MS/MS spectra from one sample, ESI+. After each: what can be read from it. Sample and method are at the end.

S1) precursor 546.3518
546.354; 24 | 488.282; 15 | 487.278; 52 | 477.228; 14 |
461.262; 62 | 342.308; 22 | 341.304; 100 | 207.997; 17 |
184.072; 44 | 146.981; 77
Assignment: Likely the lipid LPC 18:0 (C26H54NO7P, [M+Na]+). (p = 0.77). tR 6.9 min.
Peak formulas, by exact mass: 546.354 precursor | 487.278 C23H45NaO7P+ (loss of C3H9N) | 461.262 C21H43NaO7P+ (loss of C5H11N) | 341.304 C21H41O3+ | 207.997 C3H8NNaO6P+ | 146.981 C2H5NaO4P+

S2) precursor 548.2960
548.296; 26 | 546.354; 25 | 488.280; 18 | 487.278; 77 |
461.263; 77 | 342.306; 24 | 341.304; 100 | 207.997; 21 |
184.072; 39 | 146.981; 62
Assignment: A weak lead: LPS 18:0, C24H48NO9P, [M+Na]+. (p = 0.64). tR 7.0 min.
Peak formulas, by exact mass: 548.296 precursor | 487.278 C23H45NaO7P+ (loss of CH3NO2) | 341.304 C21H41O3+ | 207.997 C3H8NNaO6P+ | 146.981 C2H5NaO4P+

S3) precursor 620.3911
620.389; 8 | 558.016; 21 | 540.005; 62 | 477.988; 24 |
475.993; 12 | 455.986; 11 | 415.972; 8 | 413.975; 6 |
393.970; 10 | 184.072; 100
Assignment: Tentative composition C31H59NO9P+. tR 7.0 min.

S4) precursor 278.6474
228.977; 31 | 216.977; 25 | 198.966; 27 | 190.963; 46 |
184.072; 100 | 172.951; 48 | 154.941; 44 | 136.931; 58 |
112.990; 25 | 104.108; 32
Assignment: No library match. No formula scored well. tR 7.0 min.

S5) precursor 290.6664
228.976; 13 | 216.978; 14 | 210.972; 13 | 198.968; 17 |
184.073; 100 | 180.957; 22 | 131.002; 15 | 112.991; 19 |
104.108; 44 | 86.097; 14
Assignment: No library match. No formula scored well. Fragments with one fitting formula: 86.097 C5H12N+. tR 7.0 min.

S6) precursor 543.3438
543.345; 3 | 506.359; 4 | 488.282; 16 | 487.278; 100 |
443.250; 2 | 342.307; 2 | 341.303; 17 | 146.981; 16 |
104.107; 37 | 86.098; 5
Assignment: Tentative composition C24H52N2O9P+. Another ion of the same compound would help confirm this. (p = 0.54). tR 7.0 min.
Peak formulas, by exact mass: 543.345 precursor | 487.278 C20H44N2O9P+ (loss of C4H8) | 341.303 C21H41O3+ | 104.107 C5H14NO+

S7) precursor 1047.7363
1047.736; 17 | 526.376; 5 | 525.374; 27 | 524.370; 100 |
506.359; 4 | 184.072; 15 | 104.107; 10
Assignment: Composition C52H109N2O14P2+; not identified further. Some main peaks are unassigned, so the spectrum may be mixed. tR 7.0 min.

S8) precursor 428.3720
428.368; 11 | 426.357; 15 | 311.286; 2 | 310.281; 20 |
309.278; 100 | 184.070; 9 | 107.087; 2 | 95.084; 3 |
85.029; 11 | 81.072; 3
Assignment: [M]+ of C25H50NO4; a weak lead is CCCCCCCCC=CCCCCCCCC(=O)OCC[N+](C)(CCO)CCO or something close to it. (p = 0.56). tR 7.1 min.
Possible structures for C25H50NO4 [M]+ (probability): CCCCCCCCC=CCCCCCCCC(=O)OCC[N+](C)(CCO)CCO 56% | none of these 44%
Peak formulas, by exact mass: 309.278 C20H37O2+ | 85.029 C4H5O2+

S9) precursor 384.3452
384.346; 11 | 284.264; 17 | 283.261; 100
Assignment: Tentative composition C23H46NO3+. (p = 0.85). tR 7.1 min.
Peak formulas, by exact mass: 384.346 precursor | 283.261 C18H35O2+

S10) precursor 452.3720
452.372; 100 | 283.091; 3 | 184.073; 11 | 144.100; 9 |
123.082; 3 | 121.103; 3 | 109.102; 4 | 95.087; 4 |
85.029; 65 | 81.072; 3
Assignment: A weak lead: CAR 20:2, C27H50NO4, [M]+. (p = 0.72). tR 7.1 min.
Peak formulas, by exact mass: 452.372 precursor | 109.102 C8H13+ | 85.029 C4H5O2+

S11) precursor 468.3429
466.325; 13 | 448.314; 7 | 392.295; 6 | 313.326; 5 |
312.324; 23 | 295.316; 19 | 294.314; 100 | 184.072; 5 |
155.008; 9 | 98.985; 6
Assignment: Likely the lipid LPE O-18:0 (C23H50NO6P, [M+H]+). (p = 0.88). tR 7.1 min.
Peak formulas, by exact mass: 392.295 C20H43NO4P+ (loss of C3H8O2) | 312.324 C20H42NO+ | 294.314 C20H40N+ | 98.985 H4O4P+

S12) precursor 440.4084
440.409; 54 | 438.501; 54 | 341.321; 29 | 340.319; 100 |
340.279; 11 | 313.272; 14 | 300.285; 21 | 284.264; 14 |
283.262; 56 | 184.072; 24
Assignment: Likely formula C27H53NO3 ([M+H]+, ion C27H54NO3+). This scan alone may not settle the call. (p = 0.91). tR 7.2 min.
Possible structures for C27H53NO3 [M+H]+ (probability): CCCCCCCCCCCCCCCC(=O)OCCN1C(C)(C)CC(O)CC1(C)C (in silico) 18% | none of these 82%
Peak formulas, by exact mass: 440.409 precursor | 340.319 C21H42NO2+ | 313.272 C19H37O3+ | 283.262 C18H35O2+

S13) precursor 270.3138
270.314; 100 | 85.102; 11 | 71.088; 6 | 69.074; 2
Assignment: Tentative composition C18H40N+. This scan alone may not settle the call. tR 7.2 min.

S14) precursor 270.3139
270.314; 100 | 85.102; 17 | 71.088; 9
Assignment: Composition C18H40N+; not identified further. Likely class: Organonitrogen compounds. (p = 1.00). tR 7.3 min.
Peak formulas, by exact mass: 270.314 precursor | 85.102 C6H13+

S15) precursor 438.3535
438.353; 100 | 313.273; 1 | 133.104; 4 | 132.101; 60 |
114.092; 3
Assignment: Likely formula C24H49NO4 ([M+Na]+, ion C24H49NNaO4+). (p = 0.80). tR 7.3 min.
Possible structures for C24H49NO4 [M+Na]+ (probability): CCCCCCCCCCCCCCCCCC(=O)OCCN(CCO)CCO 46% | none of these 54%
Peak formulas, by exact mass: 438.353 precursor | 132.101 C6H14NO2+ | 114.092 C6H12NO+

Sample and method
Organism or sample type: Mus musculus
Acquired on: impact
Preparation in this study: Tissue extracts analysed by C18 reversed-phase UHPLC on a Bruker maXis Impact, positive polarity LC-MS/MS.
Sample metadata: method: C18 RP-UHPLC positive maXis Impact; material: uterus; treatment: GBS colonization
Repository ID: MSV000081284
